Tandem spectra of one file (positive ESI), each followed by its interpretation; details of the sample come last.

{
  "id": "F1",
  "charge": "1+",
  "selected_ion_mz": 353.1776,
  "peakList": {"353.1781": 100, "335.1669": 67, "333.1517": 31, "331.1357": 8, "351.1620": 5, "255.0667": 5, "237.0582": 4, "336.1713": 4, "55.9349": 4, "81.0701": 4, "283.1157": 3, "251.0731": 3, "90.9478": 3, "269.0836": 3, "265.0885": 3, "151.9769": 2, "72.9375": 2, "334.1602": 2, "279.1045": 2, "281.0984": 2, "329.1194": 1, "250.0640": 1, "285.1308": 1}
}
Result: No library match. Formula candidates: C20H22FN4O+ 0.83; C19H29O4S+ 0.16. If right, neutral C20H21FN4O, [M+H]+. Under C20H22FN4O+: fragments: 335.1669 C20H20FN4+, 269.0836 C14H10FN4O+, 265.0885 C15H10FN4+, 251.0731 C14H8FN4+, 237.0582 C13H6FN4+, 81.0701 C6H9+. Neutral losses: H2O to 335.1669. Elutes at 6.4 min.

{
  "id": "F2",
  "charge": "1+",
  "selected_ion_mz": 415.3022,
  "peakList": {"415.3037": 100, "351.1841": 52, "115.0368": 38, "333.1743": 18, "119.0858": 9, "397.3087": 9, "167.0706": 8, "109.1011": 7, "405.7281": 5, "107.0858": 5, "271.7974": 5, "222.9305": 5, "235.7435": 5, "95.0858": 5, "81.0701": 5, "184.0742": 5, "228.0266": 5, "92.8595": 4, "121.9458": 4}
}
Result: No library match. No confident formula. Low-mass fragments fit 119.0858 C9H11+, 109.1011 C8H13+, 107.0858 C8H11+, 95.0858 C7H11+, 81.0701 C6H9+. Elutes at 6.4 min.

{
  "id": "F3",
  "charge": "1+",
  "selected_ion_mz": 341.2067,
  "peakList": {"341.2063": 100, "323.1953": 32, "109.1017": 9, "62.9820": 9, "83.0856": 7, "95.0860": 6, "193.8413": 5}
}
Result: Best ion formula, uncertain: C17H29N2O5+. This spectrum alone may not be enough to confirm it. Elutes at 6.3 min.

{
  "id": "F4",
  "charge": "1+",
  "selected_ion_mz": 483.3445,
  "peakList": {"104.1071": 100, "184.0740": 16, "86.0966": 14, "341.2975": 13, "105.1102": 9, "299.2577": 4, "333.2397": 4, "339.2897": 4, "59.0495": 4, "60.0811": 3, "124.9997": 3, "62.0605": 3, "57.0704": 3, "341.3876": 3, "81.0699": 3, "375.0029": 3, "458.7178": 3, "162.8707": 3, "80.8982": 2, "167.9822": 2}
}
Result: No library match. No confident formula. Low-mass fragments fit 104.1071 C5H14NO+, 86.0966 C5H12N+. Elutes at 6.3 min.

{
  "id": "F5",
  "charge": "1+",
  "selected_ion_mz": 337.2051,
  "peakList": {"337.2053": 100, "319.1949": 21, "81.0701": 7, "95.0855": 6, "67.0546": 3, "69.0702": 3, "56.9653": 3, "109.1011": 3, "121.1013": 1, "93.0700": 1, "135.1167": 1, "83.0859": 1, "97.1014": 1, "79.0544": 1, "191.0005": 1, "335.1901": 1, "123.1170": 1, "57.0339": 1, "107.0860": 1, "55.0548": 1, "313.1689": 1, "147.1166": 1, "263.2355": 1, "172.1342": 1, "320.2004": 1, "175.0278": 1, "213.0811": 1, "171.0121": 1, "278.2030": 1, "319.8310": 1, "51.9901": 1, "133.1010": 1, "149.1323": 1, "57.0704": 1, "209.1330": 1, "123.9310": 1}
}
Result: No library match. Formula candidates: C17H29N4OS+ 0.23; C19H30ClN2O+ 0.13. Neutral losses: H2O to 319.1949. Low-mass fragments fit 135.1167 C10H15+, 121.1013 C9H13+, 109.1011 C8H13+, 97.1014 C7H13+, 95.0855 C7H11+, 93.0700 C7H9+, 83.0859 C6H11+, 81.0701 C6H9+, 69.0702 C5H9+, 67.0546 C5H7+. Elutes at 6.4 min.

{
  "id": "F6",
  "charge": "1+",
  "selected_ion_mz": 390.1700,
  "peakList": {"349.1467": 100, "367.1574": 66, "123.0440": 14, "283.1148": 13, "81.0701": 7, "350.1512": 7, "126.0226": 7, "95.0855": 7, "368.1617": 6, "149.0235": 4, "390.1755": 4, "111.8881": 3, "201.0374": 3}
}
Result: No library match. No confident formula. Low-mass fragments fit 123.0440 C7H7O2+, 95.0855 C7H11+, 81.0701 C6H9+. Elutes at 6.5 min.

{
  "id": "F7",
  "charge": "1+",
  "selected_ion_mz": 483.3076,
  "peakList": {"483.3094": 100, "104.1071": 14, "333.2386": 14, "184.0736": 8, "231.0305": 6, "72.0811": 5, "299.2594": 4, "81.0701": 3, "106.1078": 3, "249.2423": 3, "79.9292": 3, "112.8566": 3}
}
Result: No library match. No confident formula. Low-mass fragments fit 104.1071 C5H14NO+, 81.0701 C6H9+, 72.0811 C4H10N+. Elutes at 6.3 min.

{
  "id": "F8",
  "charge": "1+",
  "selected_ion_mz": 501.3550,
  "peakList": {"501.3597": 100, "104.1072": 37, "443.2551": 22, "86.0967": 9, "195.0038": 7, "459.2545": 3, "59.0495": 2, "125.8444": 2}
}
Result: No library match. No confident formula. Low-mass fragments fit 104.1072 C5H14NO+, 86.0967 C5H12N+, 59.0495 C3H7O+. Elutes at 6.4 min.

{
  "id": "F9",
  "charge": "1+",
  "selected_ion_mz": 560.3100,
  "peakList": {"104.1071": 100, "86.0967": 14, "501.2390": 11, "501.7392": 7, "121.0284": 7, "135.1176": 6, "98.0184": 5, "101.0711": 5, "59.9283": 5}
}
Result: Likely the lipid LPC 18:1 (C26H52NO7P, [M+K]+). Elutes at 6.4 min.
Annotated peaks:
  86.0967: C5H12N+
  104.1071: C5H14NO+
  121.0284: C7H5O2+
  135.1176: C10H15+
  501.2390: C23H43KO7P+ (loss of C3H9N)

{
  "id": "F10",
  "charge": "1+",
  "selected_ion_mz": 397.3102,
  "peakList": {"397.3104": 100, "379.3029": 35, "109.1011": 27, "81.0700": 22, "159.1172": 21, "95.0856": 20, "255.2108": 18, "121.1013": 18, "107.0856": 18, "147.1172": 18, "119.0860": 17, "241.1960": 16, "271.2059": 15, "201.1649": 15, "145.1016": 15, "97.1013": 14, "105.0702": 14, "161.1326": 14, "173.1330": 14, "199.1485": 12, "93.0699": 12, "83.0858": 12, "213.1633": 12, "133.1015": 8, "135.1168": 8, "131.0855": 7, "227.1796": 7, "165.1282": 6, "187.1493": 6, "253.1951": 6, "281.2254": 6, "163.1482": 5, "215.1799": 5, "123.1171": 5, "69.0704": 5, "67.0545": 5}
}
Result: Composition C27H41O2+; not identified further. Elutes at 6.3 min.
Annotated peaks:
  67.0545: C5H7+
  69.0704: C5H9+
  81.0700: C6H9+
  83.0858: C6H11+
  93.0699: C7H9+
  95.0856: C7H11+
  97.1013: C7H13+
  105.0702: C8H9+
  107.0856: C8H11+
  109.1011: C8H13+
  119.0860: C9H11+
  121.1013: C9H13+
  123.1171: C9H15+
  131.0855: C10H11+
  133.1015: C10H13+
  135.1168: C10H15+
  145.1016: C11H13+
  147.1172: C11H15+
  159.1172: C12H15+
  161.1326: C12H17+
  163.1482: C12H19+
  165.1282: C11H17O+
  173.1330: C13H17+
  187.1493: C14H19+
  199.1485: C15H19+
  201.1649: C15H21+
  213.1633: C16H21+
  215.1799: C16H23+
  227.1796: C17H23+
  241.1960: C18H25+
  253.1951: C19H25+
  255.2108: C19H27+
  271.2059: C19H27O+
  397.3104: C27H41O2+ precursor

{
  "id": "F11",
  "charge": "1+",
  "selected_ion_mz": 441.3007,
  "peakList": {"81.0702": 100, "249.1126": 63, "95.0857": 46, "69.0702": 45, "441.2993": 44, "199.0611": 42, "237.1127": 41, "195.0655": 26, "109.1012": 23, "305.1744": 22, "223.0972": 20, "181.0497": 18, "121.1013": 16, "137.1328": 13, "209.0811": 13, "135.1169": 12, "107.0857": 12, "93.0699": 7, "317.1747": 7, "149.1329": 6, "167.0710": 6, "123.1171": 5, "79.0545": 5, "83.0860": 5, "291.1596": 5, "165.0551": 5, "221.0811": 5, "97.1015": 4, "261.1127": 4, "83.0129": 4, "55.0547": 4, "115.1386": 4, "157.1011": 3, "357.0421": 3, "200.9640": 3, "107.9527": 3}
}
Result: C28H41O4+; most likely C28H40O4 as [M+H]+. No structure assigned. Elutes at 6.4 min.
Structure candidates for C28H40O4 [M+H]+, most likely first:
  CC(C)=CCCC(C)=CCC1(CC=C(C)C)C(=O)C(CC=C(C)C)=C(O)C(C(=O)O)=C1C: 0.05
  CC(=O)C1=C(O)C2(CC=C(C)C)CC(CC=C(C)C)C(C)(C)C(CC=C(C)C)(C1=O)C2=O: 0.04
  CC(C)=CCC(=O)C1=C(O)C2(C)CC(CC=C(C)C)C(C)(C)C(CC=C(C)C)(C1=O)C2=O: 0.04
  CC(=O)c1c(O)cc(OCC=C(C)CCC=C(C)C)c(CC=C(C)CCC=C(C)C)c1O: 0.03
  none of these: 0.84
Annotated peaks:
  69.0702: C5H9+
  79.0545: C6H7+
  81.0702: C6H9+
  83.0860: C6H11+
  93.0699: C7H9+
  95.0857: C7H11+
  97.1015: C7H13+
  107.0857: C8H11+
  109.1012: C8H13+
  121.1013: C9H13+
  123.1171: C9H15+
  135.1169: C10H15+
  137.1328: C10H17+
  149.1329: C11H17+
  165.0551: C9H9O3+
  167.0710: C9H11O3+
  181.0497: C9H9O4+
  195.0655: C10H11O4+
  209.0811: C11H13O4+
  221.0811: C12H13O4+
  223.0972: C12H15O4+
  237.1127: C13H17O4+
  249.1126: C14H17O4+
  261.1127: C15H17O4+
  291.1596: C17H23O4+
  305.1744: C18H25O4+
  317.1747: C19H25O4+
  441.2993: C28H41O4+ precursor

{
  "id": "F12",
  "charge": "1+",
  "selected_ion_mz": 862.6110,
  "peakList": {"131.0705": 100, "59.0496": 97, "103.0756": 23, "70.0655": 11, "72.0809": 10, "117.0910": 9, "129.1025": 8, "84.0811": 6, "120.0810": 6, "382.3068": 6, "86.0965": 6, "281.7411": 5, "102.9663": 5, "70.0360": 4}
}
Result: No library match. No confident formula. Low-mass fragments fit 131.0705 C6H11O3+, 129.1025 C6H13N2O+, 120.0810 C8H10N+, 117.0910 C6H13O2+, 103.0756 C5H11O2+, 86.0965 C5H12N+, 84.0811 C5H10N+, 72.0809 C4H10N+, 70.0655 C4H8N+, 59.0496 C3H7O+. Elutes at 6.4 min.

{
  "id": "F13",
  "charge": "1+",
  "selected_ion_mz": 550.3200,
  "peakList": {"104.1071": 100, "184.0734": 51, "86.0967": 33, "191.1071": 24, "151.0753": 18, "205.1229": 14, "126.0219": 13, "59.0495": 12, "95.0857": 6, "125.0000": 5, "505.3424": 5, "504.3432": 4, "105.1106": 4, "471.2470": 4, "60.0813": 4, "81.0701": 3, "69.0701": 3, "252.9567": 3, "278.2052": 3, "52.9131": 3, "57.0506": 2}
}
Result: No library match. Formula candidates: C30H48NO6S+ 0.16. Low-mass fragments fit 104.1071 C5H14NO+, 95.0857 C7H11+, 86.0967 C5H12N+, 59.0495 C3H7O+. Elutes at 6.4 min.

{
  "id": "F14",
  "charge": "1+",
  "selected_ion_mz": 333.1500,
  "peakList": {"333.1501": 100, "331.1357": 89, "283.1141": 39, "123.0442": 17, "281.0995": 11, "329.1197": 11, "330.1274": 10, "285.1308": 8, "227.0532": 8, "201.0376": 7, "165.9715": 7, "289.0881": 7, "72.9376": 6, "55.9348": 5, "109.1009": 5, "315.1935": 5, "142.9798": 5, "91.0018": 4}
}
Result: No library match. No confident formula. Low-mass fragments fit 123.0442 C7H7O2+, 109.1009 C8H13+. Elutes at 6.3 min.

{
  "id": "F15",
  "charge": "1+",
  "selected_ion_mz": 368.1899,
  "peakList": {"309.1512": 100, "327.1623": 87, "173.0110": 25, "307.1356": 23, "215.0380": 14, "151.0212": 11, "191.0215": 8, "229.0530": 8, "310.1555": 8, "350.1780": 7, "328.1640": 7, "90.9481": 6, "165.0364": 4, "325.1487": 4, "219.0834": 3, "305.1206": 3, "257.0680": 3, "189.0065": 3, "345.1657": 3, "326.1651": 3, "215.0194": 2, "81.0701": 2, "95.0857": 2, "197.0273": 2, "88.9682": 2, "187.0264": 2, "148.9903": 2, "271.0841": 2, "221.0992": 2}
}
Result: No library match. Formula candidates: C19H30NO4S+ 0.71. If right, neutral C19H29NO4S, [M+H]+. Under C19H30NO4S+: peaks explained: 350.1780 C19H28NO3S+, 327.1623 C17H27O4S+, 309.1512 C17H25O3S+, 307.1356 C17H23O3S+, 229.0530 C10H13O4S+, 215.0380 C9H11O4S+, 151.0212 C8H7OS+. Elutes at 6.4 min.

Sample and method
Source: Mus musculus
Instrument: Q Exactive
Extract: methanol-water (1:1)
Method: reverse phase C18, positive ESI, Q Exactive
Title: ABX 3D Mouse Plates 1-16
Tags: 3DMouse
